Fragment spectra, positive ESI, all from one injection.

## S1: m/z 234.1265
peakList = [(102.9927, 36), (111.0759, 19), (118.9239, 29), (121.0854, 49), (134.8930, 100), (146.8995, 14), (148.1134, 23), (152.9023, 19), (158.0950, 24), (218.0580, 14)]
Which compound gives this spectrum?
No annotation. Retention time: 0.3 min.

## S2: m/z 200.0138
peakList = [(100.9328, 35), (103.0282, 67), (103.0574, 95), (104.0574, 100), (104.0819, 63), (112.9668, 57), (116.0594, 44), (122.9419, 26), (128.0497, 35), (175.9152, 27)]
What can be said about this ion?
Unassigned. Retention time: 0.3 min.

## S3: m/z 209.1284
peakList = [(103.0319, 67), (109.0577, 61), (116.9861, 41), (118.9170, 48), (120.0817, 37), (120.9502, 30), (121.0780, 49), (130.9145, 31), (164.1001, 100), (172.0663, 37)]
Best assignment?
Small ions: 120.0817 C8H10N+. Retention time: 0.4 min.

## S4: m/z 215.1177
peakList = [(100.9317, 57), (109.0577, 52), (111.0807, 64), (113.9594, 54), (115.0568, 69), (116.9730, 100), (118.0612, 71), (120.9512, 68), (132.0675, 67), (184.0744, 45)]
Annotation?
Mass differences fit CH5N to 184.0744. Retention time: 0.7 min.

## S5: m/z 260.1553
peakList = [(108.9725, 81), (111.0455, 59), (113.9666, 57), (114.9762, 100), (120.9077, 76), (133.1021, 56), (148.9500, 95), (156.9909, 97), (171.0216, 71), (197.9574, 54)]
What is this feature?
No annotation. Retention time: 0.8 min.

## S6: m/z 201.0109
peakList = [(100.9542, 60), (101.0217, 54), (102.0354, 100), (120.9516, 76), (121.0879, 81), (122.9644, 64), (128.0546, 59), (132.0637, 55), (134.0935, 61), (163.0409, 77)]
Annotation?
Mass differences fit C6H6 to 122.9644. Retention time: 0.8 min.

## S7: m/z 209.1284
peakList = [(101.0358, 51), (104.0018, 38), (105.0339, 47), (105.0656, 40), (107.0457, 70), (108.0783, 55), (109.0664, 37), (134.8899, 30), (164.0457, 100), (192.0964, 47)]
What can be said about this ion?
Best ion formula, uncertain: C11H17N2O2+. Much of the strong signal is not assigned to this ion. Retention time: 1.0 min.

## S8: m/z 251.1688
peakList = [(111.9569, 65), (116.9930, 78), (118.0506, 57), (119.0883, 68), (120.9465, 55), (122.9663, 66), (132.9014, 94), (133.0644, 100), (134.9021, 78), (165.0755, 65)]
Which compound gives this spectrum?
Not annotated. Retention time: 1.0 min.

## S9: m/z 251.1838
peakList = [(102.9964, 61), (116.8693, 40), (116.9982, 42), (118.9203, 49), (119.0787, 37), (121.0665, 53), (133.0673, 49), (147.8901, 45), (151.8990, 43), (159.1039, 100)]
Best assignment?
Unassigned. Retention time: 1.0 min.

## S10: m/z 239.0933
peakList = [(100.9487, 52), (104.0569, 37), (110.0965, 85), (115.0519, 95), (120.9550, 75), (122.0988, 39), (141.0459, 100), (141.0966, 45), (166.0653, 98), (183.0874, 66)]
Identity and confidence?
Small ions: 110.0965 C7H12N+. Retention time: 1.1 min.

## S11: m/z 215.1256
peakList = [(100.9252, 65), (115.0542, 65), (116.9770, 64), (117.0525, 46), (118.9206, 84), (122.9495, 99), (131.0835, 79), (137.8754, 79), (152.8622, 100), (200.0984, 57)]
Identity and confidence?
No confident match or formula. Retention time: 1.3 min.

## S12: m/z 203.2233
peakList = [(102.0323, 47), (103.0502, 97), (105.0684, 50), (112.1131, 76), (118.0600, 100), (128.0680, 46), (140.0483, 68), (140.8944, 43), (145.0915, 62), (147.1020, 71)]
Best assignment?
Unknown. Retention time: 1.3 min.

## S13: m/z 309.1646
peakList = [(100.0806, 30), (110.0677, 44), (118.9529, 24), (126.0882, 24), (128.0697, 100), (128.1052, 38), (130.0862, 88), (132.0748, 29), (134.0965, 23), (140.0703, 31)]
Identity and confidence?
Small ions: 134.0965 C9H12N+. Retention time: 1.5 min.

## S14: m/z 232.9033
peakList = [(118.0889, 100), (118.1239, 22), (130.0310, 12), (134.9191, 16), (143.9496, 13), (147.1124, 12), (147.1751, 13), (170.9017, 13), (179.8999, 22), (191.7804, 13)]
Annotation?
Unknown. Retention time: 1.7 min.

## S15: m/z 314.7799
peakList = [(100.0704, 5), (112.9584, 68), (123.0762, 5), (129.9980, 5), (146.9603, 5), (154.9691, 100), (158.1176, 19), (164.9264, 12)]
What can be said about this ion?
Likely inorganic or metal-containing ion. (p = 0.80). Retention time: 1.8 min.

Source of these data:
Listed for the study as a whole: rat, mouse
Acquired on: 6530 QTOF/MS
Preparation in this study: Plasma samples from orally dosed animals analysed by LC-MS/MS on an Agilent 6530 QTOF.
Material: plasma
Time: 4 h
Study: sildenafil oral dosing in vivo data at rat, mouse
